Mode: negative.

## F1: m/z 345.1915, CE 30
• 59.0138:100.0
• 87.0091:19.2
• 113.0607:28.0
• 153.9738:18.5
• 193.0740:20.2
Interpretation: Peaks explained: 113.0607 C6H9O2-, 87.0091 C3H3O3-, 59.0138 C2H3O2-. Best ion formula, uncertain: C17H29O7-. The spectrum may be mixed. Retention time: 1710 s.

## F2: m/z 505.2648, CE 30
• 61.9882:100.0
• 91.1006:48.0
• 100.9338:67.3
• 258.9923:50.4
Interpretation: Best ion formula, uncertain: C24H41O11-. This ion alone may not settle the call. Some main peaks are unassigned, so the spectrum may be mixed. The spectrum may be mixed. Retention time: 1710 s.

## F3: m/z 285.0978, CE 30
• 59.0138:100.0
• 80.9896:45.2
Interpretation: Best ion formula, uncertain: C13H17O7-. This scan alone may not settle the call. The spectrum may be mixed. Retention time: 1710 s.

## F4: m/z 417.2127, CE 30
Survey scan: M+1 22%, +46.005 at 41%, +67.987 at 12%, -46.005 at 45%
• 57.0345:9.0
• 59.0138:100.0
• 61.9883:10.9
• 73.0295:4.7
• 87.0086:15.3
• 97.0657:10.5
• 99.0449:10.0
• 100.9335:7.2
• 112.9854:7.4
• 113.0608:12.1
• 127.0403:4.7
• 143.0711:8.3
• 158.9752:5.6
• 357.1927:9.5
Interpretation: Best ion formula, uncertain: C20H33O9-. This scan alone may not settle the call. Retention time: 1711 s.

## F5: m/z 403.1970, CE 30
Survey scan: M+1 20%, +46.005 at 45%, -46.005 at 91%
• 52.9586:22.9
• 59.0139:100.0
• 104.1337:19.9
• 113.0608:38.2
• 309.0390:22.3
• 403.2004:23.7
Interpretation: Best ion formula, uncertain: C19H31O9-. Retention time: 1711 s.

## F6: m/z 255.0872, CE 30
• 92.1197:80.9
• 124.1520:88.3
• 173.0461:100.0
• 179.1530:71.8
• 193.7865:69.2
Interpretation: Best ion formula, uncertain: C12H15O6-. This scan alone may not settle the call. The spectrum may be mixed. Retention time: 1711 s.

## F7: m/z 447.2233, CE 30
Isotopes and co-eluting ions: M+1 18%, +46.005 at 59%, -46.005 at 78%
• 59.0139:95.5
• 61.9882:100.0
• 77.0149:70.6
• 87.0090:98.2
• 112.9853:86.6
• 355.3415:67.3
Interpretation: Best ion formula, uncertain: C21H35O10-. This scan alone may not settle the call. Some main peaks are unassigned, so the spectrum may be mixed. Retention time: 1711 s.

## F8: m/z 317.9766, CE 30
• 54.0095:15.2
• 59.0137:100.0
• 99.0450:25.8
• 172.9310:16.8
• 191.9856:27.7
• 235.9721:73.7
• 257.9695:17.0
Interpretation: Likely salt cluster ion: C6H11NO8PNaK-. This scan alone may not settle the call. The spectrum may be mixed. Retention time: 1711 s.

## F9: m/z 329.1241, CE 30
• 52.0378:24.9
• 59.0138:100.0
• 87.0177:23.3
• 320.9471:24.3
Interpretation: Best ion formula, uncertain: C15H21O8-. This scan alone may not settle the call. The spectrum may be mixed. Retention time: 1711 s.

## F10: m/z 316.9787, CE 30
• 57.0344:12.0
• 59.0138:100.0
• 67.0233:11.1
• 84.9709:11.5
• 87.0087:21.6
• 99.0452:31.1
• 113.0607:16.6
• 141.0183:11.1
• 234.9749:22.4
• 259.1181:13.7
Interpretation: Likely salt cluster ion: C2H11O9Na6-. The spectrum may be mixed. Retention time: 1711 s.

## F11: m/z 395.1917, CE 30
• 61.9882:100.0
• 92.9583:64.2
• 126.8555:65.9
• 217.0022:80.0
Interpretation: Best ion formula, uncertain: C17H31O10-. This ion alone may not settle the call. Some main peaks are unassigned, so the spectrum may be mixed. The spectrum may be mixed. Retention time: 1712 s.

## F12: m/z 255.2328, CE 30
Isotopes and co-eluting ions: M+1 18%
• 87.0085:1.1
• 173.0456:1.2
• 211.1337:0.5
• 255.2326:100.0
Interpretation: Composition C16H31O2-; not identified further. This scan alone may not settle the call. Retention time: 1712 s.

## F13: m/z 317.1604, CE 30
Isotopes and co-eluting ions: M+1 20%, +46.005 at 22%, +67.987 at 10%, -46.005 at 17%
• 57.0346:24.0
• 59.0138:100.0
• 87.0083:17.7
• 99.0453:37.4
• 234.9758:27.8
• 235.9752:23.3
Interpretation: Fragments: 99.0453 C5H7O2-, 87.0083 C3H3O3-, 59.0138 C2H3O2-, 57.0346 C3H5O-. Best ion formula, uncertain: C15H25O7-. Retention time: 1712 s.

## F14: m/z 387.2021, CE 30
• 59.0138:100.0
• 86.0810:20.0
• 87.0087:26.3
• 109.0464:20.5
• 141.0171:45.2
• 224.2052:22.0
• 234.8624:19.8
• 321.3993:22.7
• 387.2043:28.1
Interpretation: Best ion formula, uncertain: C19H31O8-. This scan alone may not settle the call. The spectrum may be mixed. Retention time: 1712 s.

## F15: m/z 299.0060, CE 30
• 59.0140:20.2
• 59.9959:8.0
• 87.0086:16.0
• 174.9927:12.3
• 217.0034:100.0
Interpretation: No formula scored well. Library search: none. The spectrum may be mixed. Retention time: 1712 s.

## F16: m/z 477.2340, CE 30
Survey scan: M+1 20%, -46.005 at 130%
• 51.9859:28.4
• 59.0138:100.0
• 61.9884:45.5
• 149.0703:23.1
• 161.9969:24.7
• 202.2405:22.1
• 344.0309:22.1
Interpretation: Best ion formula, uncertain: C22H37O11-. This scan alone may not settle the call. Some main peaks are unassigned, so the spectrum may be mixed. Retention time: 1712 s.

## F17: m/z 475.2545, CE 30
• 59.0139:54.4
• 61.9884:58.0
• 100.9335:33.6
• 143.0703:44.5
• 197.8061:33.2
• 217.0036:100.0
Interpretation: Best ion formula, uncertain: C23H39O10-. This ion alone may not settle the call. Some main peaks are unassigned, so the spectrum may be mixed. The spectrum may be mixed. Retention time: 1712 s.

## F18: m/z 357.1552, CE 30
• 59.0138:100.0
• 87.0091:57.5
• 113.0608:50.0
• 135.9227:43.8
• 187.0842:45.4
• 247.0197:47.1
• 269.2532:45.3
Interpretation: Composition C17H25O8-; not identified further. This scan alone may not settle the call. The spectrum may be mixed. Retention time: 1712 s.

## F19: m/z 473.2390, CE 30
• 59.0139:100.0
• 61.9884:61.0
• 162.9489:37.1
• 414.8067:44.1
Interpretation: Best ion formula, uncertain: C23H37O10-. This scan alone may not settle the call. Some main peaks are unassigned, so the spectrum may be mixed. The spectrum may be mixed. Retention time: 1712 s.

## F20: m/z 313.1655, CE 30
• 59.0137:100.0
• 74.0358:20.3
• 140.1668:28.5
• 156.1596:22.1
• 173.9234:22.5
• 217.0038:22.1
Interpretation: Composition C16H25O6-; not identified further. This scan alone may not settle the call. The spectrum may be mixed. Retention time: 1712 s.

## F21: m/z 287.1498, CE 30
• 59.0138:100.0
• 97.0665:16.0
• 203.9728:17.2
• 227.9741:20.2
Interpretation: Peaks explained: 97.0665 C6H9O-, 59.0138 C2H3O2-. Best ion formula, uncertain: C14H23O6-. The spectrum may be mixed. Retention time: 1712 s.

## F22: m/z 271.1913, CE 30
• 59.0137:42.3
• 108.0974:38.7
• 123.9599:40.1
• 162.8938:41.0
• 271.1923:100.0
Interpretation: Best ion formula, uncertain: C15H27O4-. The spectrum may be mixed. Retention time: 1713 s.

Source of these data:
Organism: Caenorhabditis elegans
Instrument: Thermo Orbitrap ID-X Tribrid
Material: whole worms (day 1 adults)
Medium: NGM plates with OP50, 51 mM NaCl
Method: negative mode lipidomics, C18
Genotype: osm-8(dr170) mutant
Time: day 1 adult
Sample metadata: sample source: C.Elegans tissue
Dataset: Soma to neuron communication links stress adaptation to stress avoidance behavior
